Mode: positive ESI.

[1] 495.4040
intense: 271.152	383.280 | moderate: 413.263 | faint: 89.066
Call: The ion is C30H55O5+. Another ion of the same compound would help confirm this. RT 3.8 min.

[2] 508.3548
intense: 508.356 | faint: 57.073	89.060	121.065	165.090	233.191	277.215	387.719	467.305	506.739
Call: Small ions: 89.060 C4H9O2+. RT 3.8 min.

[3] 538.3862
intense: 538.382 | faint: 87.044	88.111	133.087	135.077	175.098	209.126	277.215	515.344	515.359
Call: Small ions: 133.087 C6H13O3+, 87.044 C4H7O2+. RT 3.8 min.

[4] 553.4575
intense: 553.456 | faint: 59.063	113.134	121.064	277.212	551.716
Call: The ion is C32H61N2O5+. Another ion of the same compound would help confirm this. RT 3.8 min.

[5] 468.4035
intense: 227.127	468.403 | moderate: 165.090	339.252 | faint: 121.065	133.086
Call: Tentative composition C28H54NO4+. RT 3.8 min.
Peak assignments: m/z 468.403 C28H54NO4+ (precursor); m/z 339.252 C20H35O4+ loss of C8H19N; m/z 227.127 C12H19O4+; m/z 121.065 C8H9O+

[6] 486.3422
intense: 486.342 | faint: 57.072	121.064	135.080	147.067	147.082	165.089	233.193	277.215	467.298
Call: Tentative composition C26H48NO7+. RT 3.8 min.

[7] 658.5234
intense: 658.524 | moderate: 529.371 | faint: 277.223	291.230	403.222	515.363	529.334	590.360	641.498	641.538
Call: Losses from the precursor: NH3 to 641.498. RT 3.8 min.

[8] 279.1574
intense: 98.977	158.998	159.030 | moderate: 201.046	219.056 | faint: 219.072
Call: Reads as calcium adduct ion (CaC10H27N2O4+). RT 3.9 min.

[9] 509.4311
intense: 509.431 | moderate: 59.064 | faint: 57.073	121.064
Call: Tentative composition C30H57N2O4+. Another ion of the same compound would help confirm this. RT 3.9 min.

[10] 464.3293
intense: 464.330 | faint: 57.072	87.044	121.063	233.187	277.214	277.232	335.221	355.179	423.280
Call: Small ions: 87.044 C4H7O2+. RT 4.0 min.

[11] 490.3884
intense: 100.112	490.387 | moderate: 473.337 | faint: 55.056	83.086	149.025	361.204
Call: Likely formula C30H51NO4 ([M+H]+, ion C30H52NO4+). RT 4.0 min.
Peak assignments: m/z 490.387 C30H52NO4+ (precursor); m/z 100.112 C6H14N+; m/z 83.086 C6H11+

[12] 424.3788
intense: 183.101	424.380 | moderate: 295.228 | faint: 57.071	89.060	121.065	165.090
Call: Tentative composition C26H50NO3+. RT 4.0 min.
Peak assignments: m/z 424.380 C26H50NO3+ (precursor); m/z 295.228 C18H31O3+ loss of C8H19N; m/z 183.101 C10H15O3+; m/z 165.090 C10H13O2+; m/z 121.065 C8H9O+

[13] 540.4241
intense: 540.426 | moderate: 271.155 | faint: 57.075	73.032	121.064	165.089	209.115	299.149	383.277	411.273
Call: Tentative composition C31H58NO6+. The call may need more than this one scan. RT 4.1 min.
Peak assignments: m/z 540.426 C31H58NO6+ (precursor); m/z 411.273 C23H39O6+ loss of C8H19N; m/z 299.149 C15H23O6+; m/z 271.155 C14H23O5+; m/z 121.064 C8H9O+

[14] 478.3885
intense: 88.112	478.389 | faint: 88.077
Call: Tentative composition C29H52NO4+. RT 4.2 min.
Peak assignments: m/z 478.389 C29H52NO4+ (precursor); m/z 88.112 C5H14N+

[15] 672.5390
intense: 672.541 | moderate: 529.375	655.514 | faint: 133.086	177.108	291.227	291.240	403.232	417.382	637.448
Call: Tentative composition C38H74NO8+. The call may need more than this one scan. RT 4.4 min.
Candidates for C38H70O8 [M+NH4]+, with the chance of each: CCCCCCCCCCCCCCCCCCc1ccc(OCCOCCOCCOCCOCCOCCOCCO)cc1 0.12; something else 0.88
Peak assignments: m/z 672.541 C38H74NO8+ (precursor); m/z 655.514 C38H71O8+ loss of NH3; m/z 529.375 C29H53O8+ loss of C9H21N; m/z 403.232 C20H35O8+

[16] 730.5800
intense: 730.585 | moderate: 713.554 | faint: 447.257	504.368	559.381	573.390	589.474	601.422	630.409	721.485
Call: Losses from the precursor: NH3 to 713.554. RT 4.4 min.

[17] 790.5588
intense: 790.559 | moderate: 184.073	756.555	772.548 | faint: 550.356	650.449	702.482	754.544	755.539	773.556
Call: Tentative composition C42H81NO10P+. RT 4.4 min.
Peak assignments: m/z 790.559 C42H81NO10P+ (precursor); m/z 772.548 C42H79NO9P+ loss of H2O; m/z 184.073 C5H15NO4P+

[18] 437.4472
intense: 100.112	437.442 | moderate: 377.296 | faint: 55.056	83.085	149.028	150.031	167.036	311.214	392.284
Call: Small ions: 100.112 C6H14N+, 83.085 C6H11+. RT 4.5 min.

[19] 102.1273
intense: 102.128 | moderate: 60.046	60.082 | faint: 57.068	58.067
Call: Tentative composition C6H16N+. RT 4.5 min.

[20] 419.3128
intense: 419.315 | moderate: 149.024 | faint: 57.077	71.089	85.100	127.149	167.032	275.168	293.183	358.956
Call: Tentative composition C26H43O4+. This scan alone may not settle the call. RT 4.6 min.

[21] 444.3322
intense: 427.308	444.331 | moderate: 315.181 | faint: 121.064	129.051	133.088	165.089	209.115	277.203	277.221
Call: [M+NH4]+ of C24H42O6; a weak lead is CC(C)(C)CC(C)(C)c1ccc(OCCOCCOCCOCCOCCO)cc1 or something close to it. RT 4.8 min.
Candidates for C24H42O6 [M+NH4]+, with the chance of each: CC(C)(C)CC(C)(C)c1ccc(OCCOCCOCCOCCOCCO)cc1 0.45; something else 0.55
Peak assignments: m/z 444.331 C24H46NO6+ (precursor); m/z 427.308 C24H43O6+ loss of NH3; m/z 315.181 C16H27O6+ loss of C8H19N

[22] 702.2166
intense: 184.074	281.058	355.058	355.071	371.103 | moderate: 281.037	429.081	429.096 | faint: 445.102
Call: Reads as siloxane background ion. This scan alone may not settle the call. RT 4.8 min.

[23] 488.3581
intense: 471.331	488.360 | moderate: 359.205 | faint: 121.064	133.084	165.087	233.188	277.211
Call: [M+NH4]+ of C26H46O7; a weak lead is CC(C)(C)CC(C)(C)c1ccc(OCCOCCOCCOCCOCCOCCO)cc1 or something close to it. Class: Benzene and substituted derivatives. RT 4.8 min.
Candidates for C26H46O7 [M+NH4]+, with the chance of each: CC(C)(C)CC(C)(C)c1ccc(OCCOCCOCCOCCOCCOCCO)cc1 0.46; something else 0.54
Peak assignments: m/z 488.360 C26H50NO7+ (precursor); m/z 471.331 C26H47O7+ loss of NH3; m/z 359.205 C18H31O7+ loss of C8H19N

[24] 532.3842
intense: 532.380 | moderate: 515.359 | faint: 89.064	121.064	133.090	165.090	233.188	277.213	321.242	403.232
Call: Losses from the precursor: NH3 to 515.359. RT 4.8 min.

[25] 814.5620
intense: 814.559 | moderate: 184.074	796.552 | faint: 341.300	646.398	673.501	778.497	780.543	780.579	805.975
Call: Likely formula C44H80NO10P ([M+H]+, ion C44H81NO10P+). Class: Glycerophospholipids. This scan alone may not settle the call. RT 4.9 min.
Peak assignments: m/z 814.559 C44H81NO10P+ (precursor); m/z 796.552 C44H79NO9P+ loss of H2O; m/z 184.074 C5H15NO4P+

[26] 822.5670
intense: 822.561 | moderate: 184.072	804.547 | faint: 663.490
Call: Tentative composition C46H81NO9P+. RT 4.9 min.

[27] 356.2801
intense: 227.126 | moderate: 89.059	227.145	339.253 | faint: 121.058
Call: Tentative composition C20H38NO4+. RT 4.9 min.

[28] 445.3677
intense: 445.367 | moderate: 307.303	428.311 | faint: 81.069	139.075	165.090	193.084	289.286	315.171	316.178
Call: Tentative composition C29H49O3+. The call may need more than this one scan. RT 5.0 min.

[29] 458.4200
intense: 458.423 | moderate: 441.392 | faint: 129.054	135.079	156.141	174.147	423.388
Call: Tentative composition C27H56NO4+. Class: Fatty Acyls. RT 5.0 min.
Candidates for C27H52O4 [M+NH4]+, with the chance of each: 2-propanoyloxytetracosanoic acid, CCCCCCCCCCCCCCCCCCCCCCC(OC(=O)CC)C(=O)O 0.11; 2-tridecanoyloxytetradecanoic acid, CCCCCCCCCCCCC(=O)OC(CCCCCCCCCCCC)C(=O)O 0.04; heptacosanedioic acid, O=C(O)CCCCCCCCCCCCCCCCCCCCCCCCCC(=O)O 0.03; something else 0.82
Peak assignments: m/z 458.423 C27H56NO4+ (precursor); m/z 441.392 C27H53O4+ loss of NH3

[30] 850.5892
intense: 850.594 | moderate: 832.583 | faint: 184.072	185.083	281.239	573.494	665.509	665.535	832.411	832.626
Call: Probably PC 40:6;O, C48H84NO9P, as [M+H]+. RT 5.1 min.
Peak assignments: m/z 850.594 C48H85NO9P+ (precursor); m/z 832.583 C48H83NO8P+ loss of H2O; m/z 665.509 C36H74O8P+ loss of C12H11NO

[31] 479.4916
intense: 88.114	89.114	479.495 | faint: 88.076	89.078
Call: Tentative composition C31H63N2O+. This scan alone may not settle the call. RT 5.1 min.

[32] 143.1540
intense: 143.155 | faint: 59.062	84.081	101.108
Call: Likely formula C8H18N2 ([M+H]+, ion C8H19N2+). RT 5.1 min.

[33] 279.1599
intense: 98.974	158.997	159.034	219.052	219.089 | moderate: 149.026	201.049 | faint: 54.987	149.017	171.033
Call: Reads as calcium adduct ion (CaC10H27N2O4+). RT 5.3 min.

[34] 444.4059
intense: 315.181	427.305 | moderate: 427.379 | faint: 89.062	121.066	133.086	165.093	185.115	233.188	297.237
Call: The ion is C26H54NO4+. This scan alone may not settle the call. Much of the strong signal is not assigned to this ion. RT 5.5 min.

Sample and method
Run type: pooled QC
Method: positive mode
Dataset: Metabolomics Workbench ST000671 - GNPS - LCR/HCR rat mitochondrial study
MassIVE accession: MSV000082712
